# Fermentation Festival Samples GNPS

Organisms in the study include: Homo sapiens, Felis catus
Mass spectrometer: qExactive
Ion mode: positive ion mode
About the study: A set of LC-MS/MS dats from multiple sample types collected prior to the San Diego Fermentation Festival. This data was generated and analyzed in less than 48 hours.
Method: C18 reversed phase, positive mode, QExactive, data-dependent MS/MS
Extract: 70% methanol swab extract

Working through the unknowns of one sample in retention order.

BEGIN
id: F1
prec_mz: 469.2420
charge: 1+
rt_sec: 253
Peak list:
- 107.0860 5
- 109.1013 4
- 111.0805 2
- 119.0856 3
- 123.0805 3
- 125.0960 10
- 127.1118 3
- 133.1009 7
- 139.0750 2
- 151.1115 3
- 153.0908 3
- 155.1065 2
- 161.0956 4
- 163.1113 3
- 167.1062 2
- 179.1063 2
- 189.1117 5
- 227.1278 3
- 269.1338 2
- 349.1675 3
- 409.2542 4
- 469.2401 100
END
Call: By mass alone: 155.1065 C9H15O2+, 151.1115 C10H15O+, 133.1009 C10H13+, 127.1118 C8H15O+, 125.0960 C8H13O+, 123.0805 C8H11O+, 119.0856 C9H11+, 111.0805 C7H11O+, 109.1013 C8H13+, 107.0860 C8H11+.

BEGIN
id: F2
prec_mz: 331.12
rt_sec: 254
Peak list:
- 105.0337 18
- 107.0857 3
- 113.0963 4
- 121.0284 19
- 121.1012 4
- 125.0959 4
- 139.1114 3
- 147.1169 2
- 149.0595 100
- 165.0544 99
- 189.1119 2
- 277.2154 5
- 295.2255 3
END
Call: Not annotated.

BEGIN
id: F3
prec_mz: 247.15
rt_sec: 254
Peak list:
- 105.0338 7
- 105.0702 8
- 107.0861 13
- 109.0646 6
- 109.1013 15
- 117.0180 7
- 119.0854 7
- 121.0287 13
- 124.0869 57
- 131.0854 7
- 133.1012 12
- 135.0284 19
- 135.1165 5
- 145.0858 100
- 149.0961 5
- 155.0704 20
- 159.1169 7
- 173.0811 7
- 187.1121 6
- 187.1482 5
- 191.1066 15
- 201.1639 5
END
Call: By mass alone: 159.1169 C12H15+, 135.1165 C10H15+, 133.1012 C10H13+, 131.0854 C10H11+, 119.0854 C9H11+, 109.1013 C8H13+, 105.0702 C8H9+.

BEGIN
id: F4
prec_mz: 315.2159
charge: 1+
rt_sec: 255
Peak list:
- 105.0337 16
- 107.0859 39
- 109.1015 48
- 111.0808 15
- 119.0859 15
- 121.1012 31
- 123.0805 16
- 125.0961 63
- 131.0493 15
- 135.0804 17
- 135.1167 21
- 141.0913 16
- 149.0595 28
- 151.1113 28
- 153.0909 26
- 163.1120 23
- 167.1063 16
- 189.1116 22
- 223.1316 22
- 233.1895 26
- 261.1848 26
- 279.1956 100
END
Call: By mass alone: 141.0913 C8H13O2+, 135.1167 C10H15+, 125.0961 C8H13O+, 123.0805 C8H11O+, 119.0859 C9H11+, 111.0808 C7H11O+, 109.1015 C8H13+, 107.0859 C8H11+.

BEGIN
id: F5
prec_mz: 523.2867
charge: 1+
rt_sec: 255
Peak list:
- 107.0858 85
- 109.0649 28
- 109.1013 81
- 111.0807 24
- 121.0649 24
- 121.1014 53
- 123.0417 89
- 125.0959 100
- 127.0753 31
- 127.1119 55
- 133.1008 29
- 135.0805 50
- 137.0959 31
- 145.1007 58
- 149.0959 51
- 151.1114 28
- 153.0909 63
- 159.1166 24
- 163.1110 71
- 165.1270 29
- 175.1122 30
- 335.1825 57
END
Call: By mass alone: 159.1166 C12H15+, 149.0959 C10H13O+, 145.1007 C11H13+, 137.0959 C9H13O+, 135.0805 C9H11O+, 133.1008 C10H13+, 127.1119 C8H15O+, 127.0753 C7H11O2+, 125.0959 C8H13O+, 121.0649 C8H9O+, 111.0807 C7H11O+, 109.1013 C8H13+, 109.0649 C7H9O+, 107.0858 C8H11+.

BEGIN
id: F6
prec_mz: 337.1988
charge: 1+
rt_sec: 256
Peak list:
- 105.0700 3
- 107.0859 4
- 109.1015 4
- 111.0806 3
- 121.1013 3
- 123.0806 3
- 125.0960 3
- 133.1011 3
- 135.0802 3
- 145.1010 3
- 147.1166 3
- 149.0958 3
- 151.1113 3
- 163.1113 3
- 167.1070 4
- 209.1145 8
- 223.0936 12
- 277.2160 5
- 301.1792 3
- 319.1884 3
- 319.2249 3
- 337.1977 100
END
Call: By mass alone: 167.1070 C10H15O2+, 149.0958 C10H13O+, 147.1166 C11H15+, 145.1010 C11H13+, 135.0802 C9H11O+, 133.1011 C10H13+, 125.0960 C8H13O+, 123.0806 C8H11O+, 111.0806 C7H11O+, 109.1015 C8H13+, 107.0859 C8H11+, 105.0700 C8H9+.

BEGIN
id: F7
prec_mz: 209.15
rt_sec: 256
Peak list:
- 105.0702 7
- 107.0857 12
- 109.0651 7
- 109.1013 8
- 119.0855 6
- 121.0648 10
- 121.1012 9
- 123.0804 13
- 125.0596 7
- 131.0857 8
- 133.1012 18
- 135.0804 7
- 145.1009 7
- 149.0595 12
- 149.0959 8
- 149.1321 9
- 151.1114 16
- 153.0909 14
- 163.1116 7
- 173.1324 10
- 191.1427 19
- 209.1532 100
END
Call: Not annotated.

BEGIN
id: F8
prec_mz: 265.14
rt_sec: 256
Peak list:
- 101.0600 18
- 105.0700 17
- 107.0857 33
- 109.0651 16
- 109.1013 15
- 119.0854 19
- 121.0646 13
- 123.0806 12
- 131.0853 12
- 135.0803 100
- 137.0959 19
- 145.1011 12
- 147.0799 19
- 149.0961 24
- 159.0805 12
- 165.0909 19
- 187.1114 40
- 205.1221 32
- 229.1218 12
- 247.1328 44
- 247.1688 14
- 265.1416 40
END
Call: By mass alone: 137.0959 C9H13O+, 123.0806 C8H11O+, 109.1013 C8H13+, 109.0651 C7H9O+, 107.0857 C8H11+, 101.0600 C5H9O2+.

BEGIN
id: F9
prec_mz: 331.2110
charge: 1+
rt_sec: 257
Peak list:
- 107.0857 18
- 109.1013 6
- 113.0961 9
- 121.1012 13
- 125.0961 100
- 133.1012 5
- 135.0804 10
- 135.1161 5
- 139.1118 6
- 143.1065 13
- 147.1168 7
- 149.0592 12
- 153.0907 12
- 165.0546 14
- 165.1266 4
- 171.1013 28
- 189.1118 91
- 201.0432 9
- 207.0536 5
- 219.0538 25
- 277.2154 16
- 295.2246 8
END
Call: By mass alone: 143.1065 C8H15O2+, 139.1118 C9H15O+, 135.1161 C10H15+, 125.0961 C8H13O+, 113.0961 C7H13O+, 109.1013 C8H13+, 107.0857 C8H11+.

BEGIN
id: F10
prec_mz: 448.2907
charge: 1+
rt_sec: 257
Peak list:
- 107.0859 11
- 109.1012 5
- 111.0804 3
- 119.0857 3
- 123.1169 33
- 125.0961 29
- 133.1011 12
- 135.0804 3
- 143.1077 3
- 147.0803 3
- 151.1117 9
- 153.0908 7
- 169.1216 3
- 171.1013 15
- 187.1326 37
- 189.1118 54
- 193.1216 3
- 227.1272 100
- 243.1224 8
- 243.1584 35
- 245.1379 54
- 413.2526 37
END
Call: By mass alone: 151.1117 C10H15O+, 133.1011 C10H13+, 125.0961 C8H13O+, 123.1169 C9H15+, 109.1012 C8H13+, 107.0859 C8H11+.

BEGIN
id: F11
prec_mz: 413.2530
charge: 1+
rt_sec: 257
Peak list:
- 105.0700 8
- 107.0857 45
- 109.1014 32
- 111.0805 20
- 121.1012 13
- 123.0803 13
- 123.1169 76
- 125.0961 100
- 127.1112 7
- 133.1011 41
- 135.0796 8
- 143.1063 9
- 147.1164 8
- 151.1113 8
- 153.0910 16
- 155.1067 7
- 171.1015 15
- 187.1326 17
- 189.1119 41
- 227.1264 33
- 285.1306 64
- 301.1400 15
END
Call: By mass alone: 171.1015 C9H15O3+, 155.1067 C9H15O2+, 147.1164 C11H15+, 133.1011 C10H13+, 125.0961 C8H13O+, 123.1169 C9H15+, 123.0803 C8H11O+, 111.0805 C7H11O+, 109.1014 C8H13+, 107.0857 C8H11+, 105.0700 C8H9+.

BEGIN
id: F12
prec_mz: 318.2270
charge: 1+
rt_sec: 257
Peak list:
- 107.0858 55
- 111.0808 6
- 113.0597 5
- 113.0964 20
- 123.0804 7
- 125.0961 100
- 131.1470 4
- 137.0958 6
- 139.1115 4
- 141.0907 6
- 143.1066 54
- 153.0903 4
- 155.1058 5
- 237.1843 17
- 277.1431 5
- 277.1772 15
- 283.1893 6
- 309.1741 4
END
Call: By mass alone: 143.1066 C8H15O2+, 125.0961 C8H13O+, 113.0964 C7H13O+, 113.0597 C6H9O2+, 111.0808 C7H11O+, 107.0858 C8H11+.

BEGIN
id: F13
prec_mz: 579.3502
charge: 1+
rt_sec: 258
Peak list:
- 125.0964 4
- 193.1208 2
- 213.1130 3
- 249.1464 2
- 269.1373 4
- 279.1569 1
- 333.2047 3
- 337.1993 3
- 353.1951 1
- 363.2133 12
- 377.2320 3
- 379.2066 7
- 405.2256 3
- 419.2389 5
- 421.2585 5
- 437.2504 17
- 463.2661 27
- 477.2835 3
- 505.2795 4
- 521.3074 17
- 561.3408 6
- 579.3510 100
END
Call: By mass alone: 125.0964 C8H13O+.

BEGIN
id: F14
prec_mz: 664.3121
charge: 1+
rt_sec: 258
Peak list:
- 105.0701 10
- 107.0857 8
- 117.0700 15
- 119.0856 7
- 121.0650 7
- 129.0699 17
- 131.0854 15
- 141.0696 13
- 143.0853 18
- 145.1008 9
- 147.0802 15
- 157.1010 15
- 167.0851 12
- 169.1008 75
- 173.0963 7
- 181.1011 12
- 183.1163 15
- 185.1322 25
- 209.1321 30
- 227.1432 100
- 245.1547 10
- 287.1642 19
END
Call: By mass alone: 169.1008 C13H13+, 157.1010 C12H13+, 145.1008 C11H13+, 143.0853 C11H11+, 141.0696 C11H9+, 131.0854 C10H11+, 129.0699 C10H9+, 121.0650 C8H9O+, 119.0856 C9H11+, 117.0700 C9H9+, 107.0857 C8H11+, 105.0701 C8H9+.

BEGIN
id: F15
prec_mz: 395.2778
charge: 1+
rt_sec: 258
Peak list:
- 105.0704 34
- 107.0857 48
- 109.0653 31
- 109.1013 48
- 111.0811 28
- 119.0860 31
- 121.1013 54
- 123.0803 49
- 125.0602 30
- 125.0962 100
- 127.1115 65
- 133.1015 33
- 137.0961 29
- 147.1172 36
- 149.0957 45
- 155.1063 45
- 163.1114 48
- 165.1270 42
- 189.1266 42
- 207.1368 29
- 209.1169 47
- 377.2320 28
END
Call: By mass alone: 147.1172 C11H15+, 137.0961 C9H13O+, 133.1015 C10H13+, 127.1115 C8H15O+, 125.0962 C8H13O+, 125.0602 C7H9O2+, 123.0803 C8H11O+, 119.0860 C9H11+, 111.0811 C7H11O+, 109.1013 C8H13+, 109.0653 C7H9O+, 107.0857 C8H11+, 105.0704 C8H9+.
